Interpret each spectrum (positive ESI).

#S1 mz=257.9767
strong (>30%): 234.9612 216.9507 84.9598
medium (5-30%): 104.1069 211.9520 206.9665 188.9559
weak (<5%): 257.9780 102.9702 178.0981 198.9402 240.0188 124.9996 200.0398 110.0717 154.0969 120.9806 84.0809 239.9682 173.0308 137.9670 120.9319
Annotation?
Likely inorganic or metal-containing ion. It comes off at 0.2 min.

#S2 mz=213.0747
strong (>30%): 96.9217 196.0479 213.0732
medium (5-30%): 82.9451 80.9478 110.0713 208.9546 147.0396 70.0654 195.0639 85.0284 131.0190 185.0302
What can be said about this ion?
Ion formula C6H14KN4O2+; adduct and structure open. This scan alone may not settle the call. It comes off at 0.3 min.

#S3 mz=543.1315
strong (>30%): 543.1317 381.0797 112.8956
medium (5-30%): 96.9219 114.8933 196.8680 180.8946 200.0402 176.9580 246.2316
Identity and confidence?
Tentative composition C21H28NaO15+. This scan alone may not settle the call. It comes off at 0.3 min.

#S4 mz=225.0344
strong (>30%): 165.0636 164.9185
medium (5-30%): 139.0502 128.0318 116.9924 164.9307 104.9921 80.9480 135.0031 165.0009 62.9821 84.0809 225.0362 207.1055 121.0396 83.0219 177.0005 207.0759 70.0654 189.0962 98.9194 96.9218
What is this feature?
Neutral losses: C6H10O5 to 62.9821. Fragments with one fitting formula: 139.0502 C6H7N2O2+. No confident formula. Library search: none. It comes off at 0.3 min.

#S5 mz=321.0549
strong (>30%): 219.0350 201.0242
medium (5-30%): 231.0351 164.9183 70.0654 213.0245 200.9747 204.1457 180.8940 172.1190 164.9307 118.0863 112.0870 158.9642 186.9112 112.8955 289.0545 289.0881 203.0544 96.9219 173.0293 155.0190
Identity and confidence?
Fragments with one fitting formula: 118.0863 C5H12NO2+, 112.0870 C5H10N3+, 70.0654 C4H8N+. Commonly read as 70.0654 (proline immonium), though other structures fit. No confident formula. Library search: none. It comes off at 0.3 min.

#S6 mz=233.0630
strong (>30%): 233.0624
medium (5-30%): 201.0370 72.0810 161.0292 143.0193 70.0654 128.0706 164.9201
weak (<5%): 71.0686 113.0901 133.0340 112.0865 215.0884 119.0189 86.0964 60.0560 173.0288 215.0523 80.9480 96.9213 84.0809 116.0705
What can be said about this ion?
Neutral losses: H2O to 215.0523, CH4O to 201.0370. Fragments with one fitting formula: 128.0706 C6H10NO2+, 70.0654 C4H8N+. Commonly read as 70.0654 (proline immonium), though other structures fit. No confident formula. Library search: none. It comes off at 0.3 min.

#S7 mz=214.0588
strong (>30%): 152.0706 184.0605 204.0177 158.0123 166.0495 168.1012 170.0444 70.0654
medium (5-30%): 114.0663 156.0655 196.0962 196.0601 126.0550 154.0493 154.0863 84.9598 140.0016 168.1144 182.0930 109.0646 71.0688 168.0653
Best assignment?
Tentative composition C6H13KN3O3+. This ion alone may not settle the call. It comes off at 0.3 min.

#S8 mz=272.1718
strong (>30%): 272.1720 [C11H22N5O3+ precursor] 70.0654 [C4H8N+] 175.1189 [C6H15N4O2+]
medium (5-30%): 116.0707 [C5H10NO2+] 213.1235 [C10H17N2O3+] 191.0389 112.0869 [C5H10N3+] 60.0562 255.1443 [C11H19N4O3+] 200.0444 158.0923 [C6H12N3O2+] 73.0288 [C3H5O2+] 195.1127 [C10H15N2O2+] 157.1084 [C6H13N4O+] 182.0335 184.0455 230.0510 85.0285 [C4H5O2+] 155.0285 98.0602 [C5H8NO+]
weak (<5%): 213.0845 140.0821 [C6H10N3O+]
What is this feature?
Likely Prolylarginine, N=C(N)NCCCC(NC(=O)C1CCCN1)C(=O)O or a close isomer (C11H21N5O3, [M+H]+). Class: Carboxylic acids and derivatives. It comes off at 0.4 min.
Chance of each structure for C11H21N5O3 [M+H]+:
  NC(N)=NCCCC(N)C(=O)N1CCCC1C(=O)O 0.26
  Prolylarginine, N=C(N)NCCCC(NC(=O)C1CCCN1)C(=O)O 0.11
  something else 0.63

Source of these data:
Species: Homo sapiens
Acquired on: Q Exactive
Run details: extract: ethanol-water (1:1); time: day 1; material: skin swab; clinical group: Staphylococcus aureus device infection; treatment: bacteriophage therapy with antibiotics; method: C18 reverse phase, positive ESI, Q Exactive
Title: Bacteriophage
